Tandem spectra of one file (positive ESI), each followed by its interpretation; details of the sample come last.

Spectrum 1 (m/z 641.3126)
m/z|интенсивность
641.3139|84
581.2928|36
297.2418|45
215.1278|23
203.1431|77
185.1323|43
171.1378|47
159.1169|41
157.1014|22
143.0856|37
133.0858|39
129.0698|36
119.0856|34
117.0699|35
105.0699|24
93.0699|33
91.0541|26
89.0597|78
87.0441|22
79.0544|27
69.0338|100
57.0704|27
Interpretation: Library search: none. Tentative formulas, best first: C27H49N2O15+, score 0.25. Mass differences fit C2H4O2 to 581.2928. Low-mass fragments fit 159.1169 C12H15+, 157.1014 C12H13+, 143.0856 C11H11+, 129.0698 C10H9+, 119.0856 C9H11+, 117.0699 C9H9+, 105.0699 C8H9+, 93.0699 C7H9+, 91.0541 C7H7+, 89.0597 C4H9O2+, 87.0441 C4H7O2+, 79.0544 C6H7+, 69.0338 C4H5O+, 57.0704 C4H9+. RT 6.2 min.

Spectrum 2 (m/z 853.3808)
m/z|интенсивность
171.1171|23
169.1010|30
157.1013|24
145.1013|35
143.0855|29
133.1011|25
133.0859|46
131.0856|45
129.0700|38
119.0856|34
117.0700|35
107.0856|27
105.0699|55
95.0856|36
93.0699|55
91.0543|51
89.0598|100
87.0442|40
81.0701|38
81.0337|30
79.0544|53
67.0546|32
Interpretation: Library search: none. No confident formula. Low-mass fragments fit 171.1171 C13H15+, 169.1010 C13H13+, 157.1013 C12H13+, 145.1013 C11H13+, 143.0855 C11H11+, 131.0856 C10H11+, 129.0700 C10H9+, 119.0856 C9H11+, 117.0700 C9H9+, 107.0856 C8H11+, 105.0699 C8H9+, 95.0856 C7H11+, 93.0699 C7H9+, 91.0543 C7H7+, 89.0598 C4H9O2+, 87.0442 C4H7O2+, 81.0701 C6H9+, 81.0337 C5H5O+, 79.0544 C6H7+, 67.0546 C5H7+. RT 6.3 min.

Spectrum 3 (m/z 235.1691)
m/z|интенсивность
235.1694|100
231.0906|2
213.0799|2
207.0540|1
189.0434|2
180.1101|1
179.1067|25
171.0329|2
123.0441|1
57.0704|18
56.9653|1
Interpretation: Likely 3,5-Ditert-butyl-4-hydroxybenzaldehyde, CC(C)(C)c1cc(C=O)cc(C(C)(C)C)c1O (C15H22O2, [M+H]+). RT 6.2 min.
Ranked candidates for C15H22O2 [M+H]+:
  3,5-Ditert-butyl-4-hydroxybenzaldehyde, CC(C)(C)c1cc(C=O)cc(C(C)(C)C)c1O: 0.87
  3,5-Di-tert-butylsalicylaldehyde, CC(C)(C)c1cc(C=O)c(O)c(C(C)(C)C)c1: 0.06
  something else: 0.07
Peak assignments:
  57.0704 = C4H9+ (*C(C)(C)C)
  123.0441 = C7H7O2+ (loss of C8H16)
  179.1067 = C11H15O2+ (*c1cc(C=O)cc(C(C)(C)C)c1O)
  235.1694 = C15H23O2+ precursor

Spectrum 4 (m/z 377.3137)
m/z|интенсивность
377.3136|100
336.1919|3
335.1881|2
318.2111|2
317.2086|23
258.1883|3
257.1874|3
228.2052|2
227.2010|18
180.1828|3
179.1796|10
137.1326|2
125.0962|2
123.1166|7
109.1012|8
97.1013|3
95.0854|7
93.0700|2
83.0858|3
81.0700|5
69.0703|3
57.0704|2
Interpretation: Ion C21H42N2NaO2+, likely [M+Na]+ of C21H42N2O2; structure open. Likely class: Fatty Acyls. Another ion of the same compound would help confirm this. RT 6.3 min.
Peak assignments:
  57.0704 = C4H9+
  69.0703 = C5H9+
  81.0700 = C6H9+
  83.0858 = C6H11+
  93.0700 = C7H9+
  95.0854 = C7H11+
  97.1013 = C7H13+
  109.1012 = C8H13+
  123.1166 = C9H15+
  125.0962 = C8H13O+
  137.1326 = C10H17+
  179.1796 = C13H23+ (loss of C8H19N2NaO2)
  227.2010 = C14H27O2+ (loss of C7H15N2Na)
  377.3136 = C21H42N2NaO2+ precursor

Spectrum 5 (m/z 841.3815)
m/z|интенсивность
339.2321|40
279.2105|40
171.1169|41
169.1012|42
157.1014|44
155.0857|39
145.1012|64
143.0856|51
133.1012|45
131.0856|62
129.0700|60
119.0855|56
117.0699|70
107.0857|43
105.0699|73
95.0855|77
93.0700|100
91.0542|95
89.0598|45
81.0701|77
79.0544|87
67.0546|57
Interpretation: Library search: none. No confident formula. Low-mass fragments fit 171.1169 C13H15+, 169.1012 C13H13+, 157.1014 C12H13+, 155.0857 C12H11+, 145.1012 C11H13+, 143.0856 C11H11+, 131.0856 C10H11+, 129.0700 C10H9+, 119.0855 C9H11+, 117.0699 C9H9+, 107.0857 C8H11+, 105.0699 C8H9+, 95.0855 C7H11+, 93.0700 C7H9+, 91.0542 C7H7+, 89.0598 C4H9O2+, 81.0701 C6H9+, 79.0544 C6H7+, 67.0546 C5H7+. RT 6.2 min.

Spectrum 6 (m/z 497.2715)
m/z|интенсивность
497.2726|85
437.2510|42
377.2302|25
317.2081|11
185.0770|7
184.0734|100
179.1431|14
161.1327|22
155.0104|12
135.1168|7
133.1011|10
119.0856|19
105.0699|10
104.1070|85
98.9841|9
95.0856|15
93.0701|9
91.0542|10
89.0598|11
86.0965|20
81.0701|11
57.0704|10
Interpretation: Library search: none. No confident formula. Mass differences fit C2H4O2 to 437.2510, C6H12O6 to 317.2081. Low-mass fragments fit 161.1327 C12H17+, 135.1168 C10H15+, 119.0856 C9H11+, 105.0699 C8H9+, 104.1070 C5H14NO+, 95.0856 C7H11+, 93.0701 C7H9+, 91.0542 C7H7+, 89.0598 C4H9O2+, 86.0965 C5H12N+, 81.0701 C6H9+, 57.0704 C4H9+. RT 6.3 min.

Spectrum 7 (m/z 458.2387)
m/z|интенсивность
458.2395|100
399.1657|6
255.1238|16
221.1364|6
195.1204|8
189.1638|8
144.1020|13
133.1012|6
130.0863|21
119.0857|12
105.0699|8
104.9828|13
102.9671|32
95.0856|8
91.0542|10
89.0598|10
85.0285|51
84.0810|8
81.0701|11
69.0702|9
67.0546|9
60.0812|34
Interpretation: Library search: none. No confident formula. Mass differences fit C3H9N to 399.1657. Low-mass fragments fit 144.1020 C7H14NO2+, 130.0863 C6H12NO2+, 119.0857 C9H11+, 105.0699 C8H9+, 95.0856 C7H11+, 91.0542 C7H7+, 89.0598 C4H9O2+, 85.0285 C4H5O2+, 84.0810 C5H10N+, 81.0701 C6H9+, 69.0702 C5H9+, 67.0546 C5H7+, 60.0812 C3H10N+. RT 6.3 min.

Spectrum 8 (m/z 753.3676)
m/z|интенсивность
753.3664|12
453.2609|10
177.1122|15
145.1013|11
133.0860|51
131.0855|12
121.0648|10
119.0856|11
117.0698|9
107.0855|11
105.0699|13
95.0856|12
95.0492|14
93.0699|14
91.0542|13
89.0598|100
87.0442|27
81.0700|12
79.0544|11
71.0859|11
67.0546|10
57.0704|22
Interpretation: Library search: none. Tentative formulas, best first: C38H57O15+, score 0.66. If right, neutral C38H56O15, [M+H]+. Assuming C38H57O15+: fragment formulas: 177.1122 C8H17O4+, 145.1013 C11H13+, 131.0855 C10H11+, 121.0648 C8H9O+, 119.0856 C9H11+, 117.0698 C9H9+, 107.0855 C8H11+, 105.0699 C8H9+, 95.0856 C7H11+, 95.0492 C6H7O+, 93.0699 C7H9+, 91.0542 C7H7+, 89.0598 C4H9O2+, 87.0442 C4H7O2+, 81.0700 C6H9+, 79.0544 C6H7+, 71.0859 C5H11+, 67.0546 C5H7+, 57.0704 C4H9+. RT 6.3 min.

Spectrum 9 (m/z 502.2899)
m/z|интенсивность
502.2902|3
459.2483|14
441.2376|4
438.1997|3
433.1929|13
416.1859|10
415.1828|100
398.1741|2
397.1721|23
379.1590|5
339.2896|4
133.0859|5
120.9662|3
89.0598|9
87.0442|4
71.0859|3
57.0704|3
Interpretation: Composition C23H46NNaO7P+; not identified further. RT 6.3 min.

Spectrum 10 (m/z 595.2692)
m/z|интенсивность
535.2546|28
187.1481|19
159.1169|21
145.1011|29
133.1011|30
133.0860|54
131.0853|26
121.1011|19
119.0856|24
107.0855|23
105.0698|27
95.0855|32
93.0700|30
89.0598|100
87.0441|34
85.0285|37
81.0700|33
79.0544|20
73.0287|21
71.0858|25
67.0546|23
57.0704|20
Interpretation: Tentative composition C28H44NaO12+. Another ion of the same compound would help confirm this. RT 6.2 min.
Peak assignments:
  57.0704 = C4H9+
  67.0546 = C5H7+
  71.0858 = C5H11+
  73.0287 = C3H5O2+
  79.0544 = C6H7+
  81.0700 = C6H9+
  85.0285 = C4H5O2+
  87.0441 = C4H7O2+
  89.0598 = C4H9O2+
  93.0700 = C7H9+
  95.0855 = C7H11+
  105.0698 = C8H9+
  107.0855 = C8H11+
  119.0856 = C9H11+
  121.1011 = C9H13+
  131.0853 = C10H11+
  145.1011 = C11H13+
  159.1169 = C12H15+
  187.1481 = C14H19+
  535.2546 = C28H39O10+ (loss of H5NaO2)

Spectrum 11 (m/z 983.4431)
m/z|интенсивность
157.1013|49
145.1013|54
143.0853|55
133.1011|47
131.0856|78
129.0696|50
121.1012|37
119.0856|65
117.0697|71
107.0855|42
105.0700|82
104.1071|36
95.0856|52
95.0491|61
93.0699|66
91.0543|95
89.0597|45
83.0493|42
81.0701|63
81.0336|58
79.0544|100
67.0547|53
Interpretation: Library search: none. No confident formula. Low-mass fragments fit 157.1013 C12H13+, 145.1013 C11H13+, 143.0853 C11H11+, 131.0856 C10H11+, 129.0696 C10H9+, 121.1012 C9H13+, 119.0856 C9H11+, 117.0697 C9H9+, 107.0855 C8H11+, 105.0700 C8H9+, 104.1071 C5H14NO+, 95.0856 C7H11+, 95.0491 C6H7O+, 93.0699 C7H9+, 91.0543 C7H7+, 89.0597 C4H9O2+, 83.0493 C5H7O+, 81.0701 C6H9+, 81.0336 C5H5O+, 79.0544 C6H7+, 67.0547 C5H7+. RT 6.2 min.

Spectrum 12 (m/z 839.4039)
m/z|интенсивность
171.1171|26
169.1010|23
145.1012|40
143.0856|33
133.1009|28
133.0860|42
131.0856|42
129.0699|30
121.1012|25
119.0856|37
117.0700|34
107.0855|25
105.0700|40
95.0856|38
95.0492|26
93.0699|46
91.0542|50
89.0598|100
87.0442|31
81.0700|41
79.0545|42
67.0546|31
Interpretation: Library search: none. No confident formula. Low-mass fragments fit 171.1171 C13H15+, 169.1010 C13H13+, 145.1012 C11H13+, 143.0856 C11H11+, 131.0856 C10H11+, 129.0699 C10H9+, 121.1012 C9H13+, 119.0856 C9H11+, 117.0700 C9H9+, 107.0855 C8H11+, 105.0700 C8H9+, 95.0856 C7H11+, 95.0492 C6H7O+, 93.0699 C7H9+, 91.0542 C7H7+, 89.0598 C4H9O2+, 87.0442 C4H7O2+, 81.0700 C6H9+, 79.0545 C6H7+, 67.0546 C5H7+. RT 6.3 min.

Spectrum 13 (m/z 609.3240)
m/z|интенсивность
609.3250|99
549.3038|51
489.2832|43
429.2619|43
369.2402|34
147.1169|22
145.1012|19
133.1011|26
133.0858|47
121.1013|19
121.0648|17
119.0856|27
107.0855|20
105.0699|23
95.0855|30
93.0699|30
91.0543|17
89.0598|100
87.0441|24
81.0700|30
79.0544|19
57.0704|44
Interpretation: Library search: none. Tentative formulas, best first: C30H50NaO11+, score 0.23. Mass differences fit C2H4O2 to 549.3038, C6H12O6 to 429.2619. Low-mass fragments fit 147.1169 C11H15+, 145.1012 C11H13+, 121.1013 C9H13+, 121.0648 C8H9O+, 119.0856 C9H11+, 107.0855 C8H11+, 105.0699 C8H9+, 95.0855 C7H11+, 93.0699 C7H9+, 91.0543 C7H7+, 89.0598 C4H9O2+, 87.0441 C4H7O2+, 81.0700 C6H9+, 79.0544 C6H7+, 57.0704 C4H9+. RT 6.2 min.

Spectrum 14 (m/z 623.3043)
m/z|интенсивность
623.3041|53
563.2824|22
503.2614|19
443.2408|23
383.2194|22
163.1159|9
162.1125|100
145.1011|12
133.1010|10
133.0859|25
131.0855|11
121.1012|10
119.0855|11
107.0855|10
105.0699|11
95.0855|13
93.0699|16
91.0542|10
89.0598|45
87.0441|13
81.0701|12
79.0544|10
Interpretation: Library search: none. No confident formula. Mass differences fit C2H4O2 to 563.2824, C6H12O6 to 443.2408. Low-mass fragments fit 162.1125 C7H16NO3+, 145.1011 C11H13+, 131.0855 C10H11+, 121.1012 C9H13+, 119.0855 C9H11+, 107.0855 C8H11+, 105.0699 C8H9+, 95.0855 C7H11+, 93.0699 C7H9+, 91.0542 C7H7+, 89.0598 C4H9O2+, 87.0441 C4H7O2+, 81.0701 C6H9+, 79.0544 C6H7+. RT 6.2 min.

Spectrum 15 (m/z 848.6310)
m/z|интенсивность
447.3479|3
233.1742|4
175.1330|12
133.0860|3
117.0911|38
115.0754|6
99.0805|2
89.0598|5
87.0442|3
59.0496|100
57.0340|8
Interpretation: Likely CC(O)COC(C)COC(C)COC(C)COC(C)COC(C)COC(C)COC(C)COC(C)COC(C)COC(C)COC(C)COC(C)COC(C)CO (C42H86O15, [M+NH4]+). RT 6.3 min.
Ranked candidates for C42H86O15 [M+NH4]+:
  CC(O)COC(C)COC(C)COC(C)COC(C)COC(C)COC(C)COC(C)COC(C)COC(C)COC(C)COC(C)COC(C)COC(C)CO: 0.78
  something else: 0.22
Peak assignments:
  57.0340 = C3H5O+
  59.0496 = C3H7O+
  89.0598 = C4H9O2+ (*COC(C)CO)
  115.0754 = C6H11O2+
  117.0911 = C6H13O2+
  175.1330 = C9H19O3+

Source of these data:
Source: Homo sapiens
Instrument: Q Exactive
Study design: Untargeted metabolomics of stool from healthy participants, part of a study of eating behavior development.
Material: stool
Extract: ethanol-water (9:1)
Clinical group: healthy
Method: C18 RP-UHPLC, Q Exactive, positive mode
Data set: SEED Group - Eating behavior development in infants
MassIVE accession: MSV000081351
